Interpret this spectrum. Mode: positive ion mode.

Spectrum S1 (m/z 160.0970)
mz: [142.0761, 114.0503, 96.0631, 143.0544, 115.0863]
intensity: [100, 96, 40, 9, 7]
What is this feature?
Tentative composition C7H14NO3+. A better scan would help confirm this. Much of the strong signal is not assigned to this ion. tR 7.1 min. Collision energy 35.

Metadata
Listed for the study as a whole: Jatropha curcas, blank sample
Instrument: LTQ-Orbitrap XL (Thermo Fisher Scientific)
Sample metadata: tissue: fruit; dev stage: stage 3; isolate: KDRI2022_SE15_JC0003
Dataset: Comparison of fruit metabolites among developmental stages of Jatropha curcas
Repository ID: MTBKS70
